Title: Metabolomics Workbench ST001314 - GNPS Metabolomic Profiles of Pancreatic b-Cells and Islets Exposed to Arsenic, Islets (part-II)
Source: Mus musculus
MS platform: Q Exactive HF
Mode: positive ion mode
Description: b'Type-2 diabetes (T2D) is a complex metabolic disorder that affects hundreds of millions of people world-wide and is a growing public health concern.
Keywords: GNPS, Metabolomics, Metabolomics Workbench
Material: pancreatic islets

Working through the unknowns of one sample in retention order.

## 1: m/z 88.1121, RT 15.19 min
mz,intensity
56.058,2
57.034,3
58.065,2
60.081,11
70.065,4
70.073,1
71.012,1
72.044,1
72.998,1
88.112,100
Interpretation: Likely formula C5H13N ([M+H]+, ion C5H14N+). Likely class: Organonitrogen compounds. (p = 0.89).
Ranked candidates for C5H13N [M+H]+: N-ethylpropan-1-amine, CCCNCC 19%; N,N-Diethylmethylamine, CCN(C)CC 10%; N-ethylpropan-2-amine, CCNC(C)C 4%; Isoamylamine, CC(C)CCN 4%; Pentylamine, CCCCCN 4%; not listed 59%
Peaks: 88.112: C5H14N+ precursor; 60.081: C3H10N+; 58.065: C3H8N+

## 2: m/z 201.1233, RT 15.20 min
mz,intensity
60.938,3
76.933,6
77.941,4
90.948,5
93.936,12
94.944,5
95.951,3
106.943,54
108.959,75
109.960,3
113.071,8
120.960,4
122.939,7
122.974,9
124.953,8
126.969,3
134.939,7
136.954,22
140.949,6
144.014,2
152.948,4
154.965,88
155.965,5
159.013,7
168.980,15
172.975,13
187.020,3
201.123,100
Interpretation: Likely inorganic or metal-containing ion. (p = 0.80)

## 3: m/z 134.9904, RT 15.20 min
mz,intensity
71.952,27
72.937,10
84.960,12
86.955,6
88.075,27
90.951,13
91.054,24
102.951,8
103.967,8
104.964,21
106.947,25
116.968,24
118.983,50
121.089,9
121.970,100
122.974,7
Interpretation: Likely inorganic or metal-containing ion. (p = 0.80)

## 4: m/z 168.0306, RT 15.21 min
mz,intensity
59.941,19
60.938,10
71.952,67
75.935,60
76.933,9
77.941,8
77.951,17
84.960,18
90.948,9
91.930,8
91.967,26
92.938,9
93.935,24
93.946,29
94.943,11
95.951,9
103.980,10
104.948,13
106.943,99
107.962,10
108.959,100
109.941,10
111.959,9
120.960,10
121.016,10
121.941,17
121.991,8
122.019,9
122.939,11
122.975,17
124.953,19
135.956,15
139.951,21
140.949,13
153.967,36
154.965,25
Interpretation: Likely inorganic or metal-containing ion. (p = 0.80)

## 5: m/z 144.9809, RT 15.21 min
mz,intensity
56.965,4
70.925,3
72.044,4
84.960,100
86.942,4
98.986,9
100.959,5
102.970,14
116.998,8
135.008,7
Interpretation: Likely inorganic or metal-containing ion. (p = 0.80)

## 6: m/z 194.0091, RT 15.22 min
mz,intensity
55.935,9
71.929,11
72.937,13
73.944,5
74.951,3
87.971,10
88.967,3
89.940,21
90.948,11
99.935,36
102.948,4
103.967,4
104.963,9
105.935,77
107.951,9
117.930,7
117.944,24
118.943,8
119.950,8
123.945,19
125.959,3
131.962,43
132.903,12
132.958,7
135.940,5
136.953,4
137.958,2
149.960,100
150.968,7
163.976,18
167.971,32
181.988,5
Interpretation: Likely inorganic or metal-containing ion. (p = 0.80)

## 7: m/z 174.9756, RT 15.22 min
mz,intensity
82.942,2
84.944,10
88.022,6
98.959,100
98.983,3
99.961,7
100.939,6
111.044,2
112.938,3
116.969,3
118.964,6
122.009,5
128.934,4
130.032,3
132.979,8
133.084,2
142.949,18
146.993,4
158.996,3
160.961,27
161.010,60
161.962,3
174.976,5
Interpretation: Likely inorganic or metal-containing ion. (p = 0.80)

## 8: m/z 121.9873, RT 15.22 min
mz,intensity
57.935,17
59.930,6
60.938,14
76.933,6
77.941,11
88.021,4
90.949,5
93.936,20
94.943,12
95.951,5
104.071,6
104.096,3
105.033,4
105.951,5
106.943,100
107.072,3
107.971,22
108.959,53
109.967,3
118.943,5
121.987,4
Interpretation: Likely inorganic or metal-containing ion. (p = 0.80)

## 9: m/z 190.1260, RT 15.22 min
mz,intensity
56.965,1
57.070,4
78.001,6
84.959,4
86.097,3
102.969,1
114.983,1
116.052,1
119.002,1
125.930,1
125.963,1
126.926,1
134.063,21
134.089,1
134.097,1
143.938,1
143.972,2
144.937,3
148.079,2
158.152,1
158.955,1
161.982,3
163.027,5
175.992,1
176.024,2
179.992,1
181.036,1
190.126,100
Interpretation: Best ion formula, uncertain: C9H20NOS+. (p = 0.82).
Peaks: 190.126: C9H20NOS+ precursor; 148.079: C6H14NOS+; 134.063: C5H12NOS+; 86.097: C5H12N+; 78.001: CH4NOS+; 57.070: C4H9+

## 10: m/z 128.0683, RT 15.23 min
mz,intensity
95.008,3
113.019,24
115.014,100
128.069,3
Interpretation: Ion formula C4H11NNaO2+; adduct and structure open. Another ion of the same compound would help confirm this. Much of the strong signal is not assigned to this ion.

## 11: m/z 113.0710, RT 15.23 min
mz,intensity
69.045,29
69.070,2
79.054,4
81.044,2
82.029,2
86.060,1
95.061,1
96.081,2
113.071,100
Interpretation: [M+H]+ of C5H8N2O; best candidate, uncertain: OCCn1ccnc1. (p = 0.59).
Ranked candidates for C5H8N2O [M+H]+: OCCn1ccnc1 59%; not listed 41%
Peaks: 113.071: C5H9N2O+ precursor; 86.060: C4H8NO+; 82.029: C4H4NO+; 81.044: C4H5N2+; 69.045: C3H5N2+

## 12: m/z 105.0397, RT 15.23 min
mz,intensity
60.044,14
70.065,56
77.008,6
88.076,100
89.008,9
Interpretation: Unknown.

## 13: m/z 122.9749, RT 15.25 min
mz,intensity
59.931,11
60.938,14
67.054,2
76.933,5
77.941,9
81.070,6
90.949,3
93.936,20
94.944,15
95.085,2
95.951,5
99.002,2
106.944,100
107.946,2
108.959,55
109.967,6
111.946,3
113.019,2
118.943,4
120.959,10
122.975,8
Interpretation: Likely inorganic or metal-containing ion. (p = 0.80)

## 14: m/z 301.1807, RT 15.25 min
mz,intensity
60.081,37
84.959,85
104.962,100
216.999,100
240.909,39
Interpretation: Ion formula C14H30NaO3S+; adduct and structure open. This scan alone may not settle the call.

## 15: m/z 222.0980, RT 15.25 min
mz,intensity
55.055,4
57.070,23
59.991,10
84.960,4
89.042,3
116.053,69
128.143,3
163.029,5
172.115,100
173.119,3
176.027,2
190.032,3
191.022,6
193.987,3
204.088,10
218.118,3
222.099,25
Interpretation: [M+H]+ of C9H19NOS2; best candidate, uncertain: hydroxy N,N-dibutylcarbamodithioate, CCCCN(CCCC)C(=S)SO. (p = 0.59).
Ranked candidates for C9H19NOS2 [M+H]+: hydroxy N,N-dibutylcarbamodithioate, CCCCN(CCCC)C(=S)SO 59%; not listed 41%
Peaks: 222.099: C9H20NOS2+ precursor; 204.088: C9H18NS2+; 172.115: C9H18NS+; 116.053: C5H10NS+; 59.991: CH2NS+; 57.070: C4H9+

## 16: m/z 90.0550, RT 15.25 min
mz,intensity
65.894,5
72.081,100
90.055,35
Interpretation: Ion formula C3H8NO2+; adduct and structure open. This scan alone may not settle the call.
